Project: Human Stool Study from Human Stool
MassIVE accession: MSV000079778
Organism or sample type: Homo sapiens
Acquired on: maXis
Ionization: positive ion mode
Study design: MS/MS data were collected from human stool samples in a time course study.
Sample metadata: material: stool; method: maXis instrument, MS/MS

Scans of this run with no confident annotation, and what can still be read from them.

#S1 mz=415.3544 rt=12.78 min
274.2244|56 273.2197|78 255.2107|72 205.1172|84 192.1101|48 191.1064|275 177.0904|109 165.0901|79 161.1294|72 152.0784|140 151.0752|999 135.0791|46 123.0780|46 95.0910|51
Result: Tentative composition C28H47O2+. Class: Prenol lipids. Estimated probability 0.87.
Annotated peaks: 135.0791: C9H11O+; 151.0752: C9H11O2+; 165.0901: C10H13O2+; 177.0904: C11H13O2+; 191.1064: C12H15O2+; 255.2107: C19H27+; 273.2197: C19H29O+
Structure candidates for C28H46O2 [M+H]+, most likely first: CC(C)=CCCC(C)CCCC(C)CCCC1(C)CCc2cc(O)c(C)c(C)c2O1 (0.28); CC(C)=CCCC(C)CCCC(C)CCCC1(C)CCc2c(C)c(O)cc(C)c2O1 (0.13); other (0.59)

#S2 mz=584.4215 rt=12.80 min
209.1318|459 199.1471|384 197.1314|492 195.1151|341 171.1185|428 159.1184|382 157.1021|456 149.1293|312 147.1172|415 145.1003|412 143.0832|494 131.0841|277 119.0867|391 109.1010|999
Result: Low-mass fragments fit 157.1021 C12H13+, 147.1172 C11H15+, 109.1010 C8H13+. No formula scored well. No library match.

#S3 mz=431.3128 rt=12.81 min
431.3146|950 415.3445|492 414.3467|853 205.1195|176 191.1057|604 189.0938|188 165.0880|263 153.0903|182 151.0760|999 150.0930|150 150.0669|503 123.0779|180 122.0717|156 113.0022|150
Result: Tentative composition C27H43O4+. The call may need more than this one scan. Some main peaks are unassigned, so the spectrum may be mixed.

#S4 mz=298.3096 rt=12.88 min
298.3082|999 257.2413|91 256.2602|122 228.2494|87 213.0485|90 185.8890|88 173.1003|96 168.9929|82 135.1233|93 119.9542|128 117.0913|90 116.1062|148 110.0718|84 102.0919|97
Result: Tentative composition C19H40NO+.

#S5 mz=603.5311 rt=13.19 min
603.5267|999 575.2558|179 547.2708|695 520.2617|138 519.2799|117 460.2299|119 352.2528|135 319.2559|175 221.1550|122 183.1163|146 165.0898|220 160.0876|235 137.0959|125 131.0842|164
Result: No formula scored well. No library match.

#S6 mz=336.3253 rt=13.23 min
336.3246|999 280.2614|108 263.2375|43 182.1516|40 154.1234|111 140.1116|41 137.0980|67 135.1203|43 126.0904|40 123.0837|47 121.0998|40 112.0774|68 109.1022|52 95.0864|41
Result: Tentative composition C22H42NO+.

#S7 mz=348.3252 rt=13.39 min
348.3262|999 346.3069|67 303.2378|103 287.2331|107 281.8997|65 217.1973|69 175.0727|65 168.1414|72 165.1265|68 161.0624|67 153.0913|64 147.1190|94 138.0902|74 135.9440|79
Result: Tentative composition C23H42NO+. This scan alone may not settle the call.

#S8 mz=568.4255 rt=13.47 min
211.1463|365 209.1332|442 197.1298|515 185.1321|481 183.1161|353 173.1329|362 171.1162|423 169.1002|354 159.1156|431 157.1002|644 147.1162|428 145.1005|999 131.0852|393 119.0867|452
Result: Low-mass fragments fit 173.1329 C13H17+, 131.0852 C10H11+, 119.0867 C9H11+. No formula scored well. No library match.

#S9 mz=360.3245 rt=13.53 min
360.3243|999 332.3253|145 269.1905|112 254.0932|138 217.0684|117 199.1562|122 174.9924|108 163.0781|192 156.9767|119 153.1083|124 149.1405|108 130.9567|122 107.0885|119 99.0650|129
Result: Tentative composition C22H43NNaO+. This ion alone may not settle the call. Some main peaks are unassigned, so the spectrum may be mixed.

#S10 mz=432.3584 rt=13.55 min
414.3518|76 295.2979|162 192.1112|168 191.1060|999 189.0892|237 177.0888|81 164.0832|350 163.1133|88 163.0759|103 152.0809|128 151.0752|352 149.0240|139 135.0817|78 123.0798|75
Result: Formula candidates: C26H46N3O2+ (75% of fragment height); C24H51NO3P+ (71% of fragment height). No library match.

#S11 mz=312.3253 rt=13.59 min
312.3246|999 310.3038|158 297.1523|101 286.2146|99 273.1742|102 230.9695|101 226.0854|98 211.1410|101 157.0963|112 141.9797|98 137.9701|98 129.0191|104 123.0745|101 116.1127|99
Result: Tentative composition C20H42NO+. This scan alone may not settle the call.

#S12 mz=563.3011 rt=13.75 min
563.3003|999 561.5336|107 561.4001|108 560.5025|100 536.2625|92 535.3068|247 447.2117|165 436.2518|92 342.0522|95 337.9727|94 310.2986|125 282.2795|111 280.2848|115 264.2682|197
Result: Neutral losses: CO to 535.3068. No formula scored well. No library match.

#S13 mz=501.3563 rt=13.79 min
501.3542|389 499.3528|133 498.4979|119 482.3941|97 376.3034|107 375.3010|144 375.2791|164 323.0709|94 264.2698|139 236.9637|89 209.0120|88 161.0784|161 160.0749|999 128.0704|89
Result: No formula scored well. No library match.

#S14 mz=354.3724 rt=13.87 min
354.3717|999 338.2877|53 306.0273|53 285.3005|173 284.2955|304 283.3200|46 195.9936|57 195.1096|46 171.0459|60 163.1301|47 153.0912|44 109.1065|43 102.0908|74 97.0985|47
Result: Tentative composition C23H48NO+.

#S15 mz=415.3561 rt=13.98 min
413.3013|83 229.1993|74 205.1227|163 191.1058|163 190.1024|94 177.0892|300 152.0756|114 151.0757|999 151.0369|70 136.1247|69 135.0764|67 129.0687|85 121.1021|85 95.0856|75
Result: Tentative composition C28H47O2+. Estimated probability 0.82.
Annotated peaks: 95.0856: C7H11+; 121.1021: C9H13+; 129.0687: C10H9+; 151.0757: C9H11O2+; 191.1058: C12H15O2+; 205.1227: C13H17O2+
Structure candidates for C28H46O2 [M+H]+, most likely first: CC(=CCCC1(C)CCc2cc(O)c(C)c(C)c2O1)CCCC(C)CCCC(C)C (0.16); dehydro-gamma-tocopherol, Cc1c(O)cc2c(c1C)OC(C)(CCCC(C)CCCC(C)CCCC(C)C)C=C2 (0.11); CC(=CCCC1(C)CCc2c(C)c(O)cc(C)c2O1)CCCC(C)CCCC(C)C (0.07); CC(C)=CCCC(C)CCCC(C)CCCC1(C)CCc2cc(O)c(C)c(C)c2O1 (0.07); CC(=CCCC(C)CCCC1(C)CCc2c(C)c(O)cc(C)c2O1)CCCC(C)C (0.05); other (0.54)

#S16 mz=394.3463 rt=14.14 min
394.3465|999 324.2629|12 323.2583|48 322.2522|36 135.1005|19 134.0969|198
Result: [M+H]+ of C28H43N, probably DODPA, CC(C)(C)CC(C)(C)c1ccc(Nc2ccc(C(C)(C)CC(C)(C)C)cc2)cc1. Estimated probability 0.71.
Annotated peaks: 134.0969: C9H12N+; 322.2522: C23H32N+ (piece *C(C)(C)c1ccc(Nc2ccc(C(C)(C)CC(C)(C)C)cc2)cc1); 394.3465: C28H44N+ (precursor)
Structure candidates for C28H43N [M+H]+, most likely first: DODPA, CC(C)(C)CC(C)(C)c1ccc(Nc2ccc(C(C)(C)CC(C)(C)C)cc2)cc1 (0.71); CCCCCC(C)(C)c1ccc(Nc2ccc(C(C)(C)CCCCC)cc2)cc1 (0.12); CCC(C)(C)C(C)(C)c1ccc(Nc2ccc(C(C)(C)C(C)(C)CC)cc2)cc1 (0.04); other (0.13)

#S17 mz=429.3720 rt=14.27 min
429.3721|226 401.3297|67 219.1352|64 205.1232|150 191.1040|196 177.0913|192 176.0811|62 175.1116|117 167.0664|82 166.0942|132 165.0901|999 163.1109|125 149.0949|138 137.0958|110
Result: Composition C29H49O2+; not identified further. This scan alone may not settle the call. Estimated probability 0.91.
Annotated peaks: 137.0958: C9H13O+; 149.0949: C10H13O+; 163.1109: C11H15O+; 165.0901: C10H13O2+; 175.1116: C12H15O+; 177.0913: C11H13O2+; 205.1232: C13H17O2+; 429.3721: C29H49O2+ (precursor)

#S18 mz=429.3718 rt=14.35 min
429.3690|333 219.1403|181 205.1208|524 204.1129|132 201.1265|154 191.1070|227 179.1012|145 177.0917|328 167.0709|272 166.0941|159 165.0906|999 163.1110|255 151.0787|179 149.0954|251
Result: Tentative composition C29H49O2+. Estimated probability 0.58.
Annotated peaks: 149.0954: C10H13O+; 163.1110: C11H15O+; 165.0906: C10H13O2+; 177.0917: C11H13O2+; 191.1070: C12H15O2+; 201.1265: C14H17O+; 205.1208: C13H17O2+; 429.3690: C29H49O2+ (precursor)
Structure candidates, most likely first: Cc1c(C)c2c(c(C)c1O)C=CC(C)(CCCC(C)CCCC(C)CCCC(C)C)O2 as [M+H]+ (0.30); Tocopherylquinone, CC1=C(C)C(=O)C(CCC(C)(O)CCCC(C)CCCC(C)CCCC(C)C)=C(C)C1=O as [M+H-H2O]+ (0.07); other (0.63)

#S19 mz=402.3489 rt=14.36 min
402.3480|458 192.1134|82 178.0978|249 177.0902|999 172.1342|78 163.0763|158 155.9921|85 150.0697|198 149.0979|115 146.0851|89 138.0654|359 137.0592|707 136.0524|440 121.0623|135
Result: Low-mass fragments fit 172.1342 C9H18NO2+. No formula scored well. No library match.

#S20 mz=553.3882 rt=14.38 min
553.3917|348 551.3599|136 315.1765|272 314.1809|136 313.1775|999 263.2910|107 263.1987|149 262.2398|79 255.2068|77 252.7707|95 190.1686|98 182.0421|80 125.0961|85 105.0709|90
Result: [M+Na]+ of C33H54O5; a weak lead is vitamin e succinate, Cc1c(C)c2c(c(C)c1OC(=O)CCC(=O)O)CCC(C)(CCCC(C)CCCC(C)CCCC(C)C)O2 or something close to it. This scan alone may not settle the call. Estimated probability 0.54.
Annotated peaks: 105.0709: C8H9+; 125.0961: C8H13O+; 553.3917: C33H54NaO5+ (precursor)
Structure candidates for C33H54O5 [M+Na]+, most likely first: vitamin e succinate, Cc1c(C)c2c(c(C)c1OC(=O)CCC(=O)O)CCC(C)(CCCC(C)CCCC(C)CCCC(C)C)O2 (0.54); CC(=O)Oc1c(C)c(C)c2c(c1C)CC(OC(C)=O)C(C)(CCCC(C)CCCC(C)CCCC(C)C)O2 (0.03); other (0.43)

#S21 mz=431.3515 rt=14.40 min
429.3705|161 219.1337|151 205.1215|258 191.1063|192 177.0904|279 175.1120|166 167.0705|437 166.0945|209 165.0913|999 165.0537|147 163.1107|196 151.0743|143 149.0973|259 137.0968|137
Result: Tentative composition C28H47O3+. This scan alone may not settle the call. Estimated probability 0.78.
Annotated peaks: 137.0968: C9H13O+; 151.0743: C9H11O2+; 163.1107: C11H15O+; 165.0537: C9H9O3+; 165.0913: C10H13O2+; 167.0705: C9H11O3+; 175.1120: C12H15O+; 177.0904: C11H13O2+; 191.1063: C12H15O2+; 205.1215: C13H17O2+

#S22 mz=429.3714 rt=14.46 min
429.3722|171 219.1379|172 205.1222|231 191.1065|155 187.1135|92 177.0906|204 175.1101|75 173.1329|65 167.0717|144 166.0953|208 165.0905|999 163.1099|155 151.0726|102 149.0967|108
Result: Ion C29H49O2+, likely [M+H]+ of C29H48O2; structure open. Class: Prenol lipids. Estimated probability 0.71.
Annotated peaks: 149.0967: C10H13O+; 165.0905: C10H13O2+; 173.1329: C13H17+; 175.1101: C12H15O+; 177.0906: C11H13O2+; 191.1065: C12H15O2+; 205.1222: C13H17O2+; 219.1379: C14H19O2+; 429.3722: C29H49O2+ (precursor)
Structure candidates for C29H48O2 [M+H]+, most likely first: C=C(C)CCCC(C)CCCC(C)CCCC1(C)CCc2c(C)c(O)c(C)c(C)c2O1 (0.30); C=C(C)C(CCC(C)CCCC(C)C)CCC1(C)CCc2c(C)c(O)c(C)c(C)c2O1 (0.03); other (0.67)

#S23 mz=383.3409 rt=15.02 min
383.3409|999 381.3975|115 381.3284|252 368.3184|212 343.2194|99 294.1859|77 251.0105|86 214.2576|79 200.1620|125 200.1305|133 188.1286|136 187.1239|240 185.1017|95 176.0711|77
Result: Tentative composition C26H43N2+. This scan alone may not settle the call.

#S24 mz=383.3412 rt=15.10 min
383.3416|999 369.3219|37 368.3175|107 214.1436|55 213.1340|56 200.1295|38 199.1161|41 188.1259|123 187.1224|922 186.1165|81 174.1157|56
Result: Tentative composition C26H43N2+. This scan alone may not settle the call. Estimated probability 0.70.
Annotated peaks: 187.1224: C12H15N2+; 383.3416: C26H43N2+ (precursor)

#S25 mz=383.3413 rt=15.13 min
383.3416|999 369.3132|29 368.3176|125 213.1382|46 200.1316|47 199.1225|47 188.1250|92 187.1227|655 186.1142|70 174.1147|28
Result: Tentative composition C26H43N2+. Estimated probability 0.82.
Annotated peaks: 187.1227: C12H15N2+; 199.1225: C13H15N2+; 213.1382: C14H17N2+; 383.3416: C26H43N2+ (precursor)

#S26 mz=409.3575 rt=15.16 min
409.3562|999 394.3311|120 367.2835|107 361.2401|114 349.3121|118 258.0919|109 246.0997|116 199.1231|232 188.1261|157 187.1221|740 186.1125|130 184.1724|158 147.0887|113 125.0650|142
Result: Formula candidates: C28H45N2+ (31% of fragment height). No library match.

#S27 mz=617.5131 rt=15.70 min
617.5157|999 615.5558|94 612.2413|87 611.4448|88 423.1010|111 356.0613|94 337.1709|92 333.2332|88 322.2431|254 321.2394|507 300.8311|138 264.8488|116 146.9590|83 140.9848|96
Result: Composition C37H70NaO5+; not identified further. This scan alone may not settle the call.

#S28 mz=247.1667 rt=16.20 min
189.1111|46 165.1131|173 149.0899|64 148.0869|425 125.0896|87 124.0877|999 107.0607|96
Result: Tentative composition C12H19N6+. Estimated probability 0.74.
Annotated peaks: 107.0607: C6H7N2+; 124.0877: C6H10N3+; 148.0869: C8H10N3+ (loss of C4H9N3); 165.1131: C8H13N4+ (loss of C4H6N2)

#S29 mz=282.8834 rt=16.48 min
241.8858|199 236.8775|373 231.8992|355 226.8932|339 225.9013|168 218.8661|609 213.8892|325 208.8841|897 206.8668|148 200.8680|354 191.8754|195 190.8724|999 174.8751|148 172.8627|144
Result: Likely inorganic or metal-containing ion. Estimated probability 0.80.
